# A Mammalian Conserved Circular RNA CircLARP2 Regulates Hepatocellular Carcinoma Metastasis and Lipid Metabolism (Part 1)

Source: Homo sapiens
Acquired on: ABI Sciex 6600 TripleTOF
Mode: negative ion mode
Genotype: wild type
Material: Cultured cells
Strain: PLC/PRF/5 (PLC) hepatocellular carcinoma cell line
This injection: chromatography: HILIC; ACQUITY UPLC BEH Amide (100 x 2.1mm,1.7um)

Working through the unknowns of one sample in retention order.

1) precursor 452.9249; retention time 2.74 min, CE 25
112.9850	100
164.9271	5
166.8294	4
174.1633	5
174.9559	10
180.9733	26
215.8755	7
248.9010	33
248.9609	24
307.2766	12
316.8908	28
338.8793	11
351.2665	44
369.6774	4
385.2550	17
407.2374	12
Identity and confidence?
Reads as inorganic or metal-containing ion. The spectrum may be mixed.

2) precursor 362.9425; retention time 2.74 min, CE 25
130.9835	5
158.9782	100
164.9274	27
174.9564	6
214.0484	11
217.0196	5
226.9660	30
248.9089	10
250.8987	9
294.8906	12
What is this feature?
Reads as inorganic or metal-containing ion. The spectrum may be mixed.

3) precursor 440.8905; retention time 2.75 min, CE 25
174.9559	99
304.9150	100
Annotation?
Reads as inorganic or metal-containing ion. This scan alone may not settle the call.

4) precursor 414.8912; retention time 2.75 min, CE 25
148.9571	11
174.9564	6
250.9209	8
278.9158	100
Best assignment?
Reads as inorganic or metal-containing ion.

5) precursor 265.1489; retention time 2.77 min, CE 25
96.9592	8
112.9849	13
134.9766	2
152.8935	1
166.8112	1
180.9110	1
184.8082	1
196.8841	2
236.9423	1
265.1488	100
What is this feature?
The ion is C12H25O4S-.

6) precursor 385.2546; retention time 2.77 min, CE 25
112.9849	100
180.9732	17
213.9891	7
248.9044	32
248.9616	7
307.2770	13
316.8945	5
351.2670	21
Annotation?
Best ion formula, uncertain: C20H37N2O3S-. This spectrum alone may not be enough to confirm it. Much of the strong signal is not assigned to this ion. The spectrum may be mixed.

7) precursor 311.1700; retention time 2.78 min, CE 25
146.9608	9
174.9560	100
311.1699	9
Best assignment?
Best ion formula, uncertain: C17H27O3S-. This spectrum alone may not be enough to confirm it. Much of the strong signal is not assigned to this ion. The spectrum may be mixed.

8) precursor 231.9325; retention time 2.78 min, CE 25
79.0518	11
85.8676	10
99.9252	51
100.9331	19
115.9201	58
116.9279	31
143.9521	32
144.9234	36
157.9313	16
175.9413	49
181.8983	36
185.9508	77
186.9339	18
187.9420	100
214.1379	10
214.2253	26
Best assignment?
Reads as inorganic or metal-containing ion.

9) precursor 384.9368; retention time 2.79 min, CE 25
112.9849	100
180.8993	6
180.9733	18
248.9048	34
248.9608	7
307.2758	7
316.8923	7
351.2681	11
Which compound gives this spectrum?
Reads as inorganic or metal-containing ion.

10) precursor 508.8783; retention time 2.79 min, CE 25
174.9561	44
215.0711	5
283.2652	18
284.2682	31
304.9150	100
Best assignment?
Reads as inorganic or metal-containing ion.

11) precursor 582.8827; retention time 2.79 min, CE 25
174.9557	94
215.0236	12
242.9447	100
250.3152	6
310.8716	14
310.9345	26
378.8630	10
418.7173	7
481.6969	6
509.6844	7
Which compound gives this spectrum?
Reads as inorganic or metal-containing ion.

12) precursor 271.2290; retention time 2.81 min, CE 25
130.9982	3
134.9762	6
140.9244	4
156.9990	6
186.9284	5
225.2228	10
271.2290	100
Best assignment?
The ion is C16H31O3-.

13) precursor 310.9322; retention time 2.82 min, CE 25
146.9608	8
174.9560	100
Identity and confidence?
Reads as inorganic or metal-containing ion.

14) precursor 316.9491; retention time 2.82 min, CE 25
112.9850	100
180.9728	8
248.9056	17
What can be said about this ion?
Reads as inorganic or metal-containing ion.

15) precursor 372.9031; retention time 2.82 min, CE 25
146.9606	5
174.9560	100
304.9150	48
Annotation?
Reads as inorganic or metal-containing ion.

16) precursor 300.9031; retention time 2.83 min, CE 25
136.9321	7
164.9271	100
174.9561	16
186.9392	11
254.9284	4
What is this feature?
Reads as inorganic or metal-containing ion.

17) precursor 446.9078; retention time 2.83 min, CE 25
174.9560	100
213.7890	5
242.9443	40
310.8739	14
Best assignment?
Reads as inorganic or metal-containing ion.

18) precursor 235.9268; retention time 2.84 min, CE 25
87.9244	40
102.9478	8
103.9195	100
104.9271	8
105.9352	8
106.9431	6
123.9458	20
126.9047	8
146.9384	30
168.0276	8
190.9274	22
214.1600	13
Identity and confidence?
Reads as inorganic or metal-containing ion.

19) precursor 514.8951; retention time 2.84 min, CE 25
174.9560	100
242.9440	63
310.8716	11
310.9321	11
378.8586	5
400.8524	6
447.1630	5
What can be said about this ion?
Reads as inorganic or metal-containing ion.

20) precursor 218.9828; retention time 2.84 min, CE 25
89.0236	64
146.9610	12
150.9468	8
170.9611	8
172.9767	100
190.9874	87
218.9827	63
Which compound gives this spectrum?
Reads as inorganic or metal-containing ion.

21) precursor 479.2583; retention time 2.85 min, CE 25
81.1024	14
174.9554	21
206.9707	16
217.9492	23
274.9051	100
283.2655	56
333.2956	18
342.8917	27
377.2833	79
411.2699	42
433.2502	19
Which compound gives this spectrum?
Best ion formula, uncertain: C23H40N2NaO5S-. Another ion of the same compound would help confirm this.

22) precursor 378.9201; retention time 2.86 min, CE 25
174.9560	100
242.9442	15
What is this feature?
Reads as inorganic or metal-containing ion.
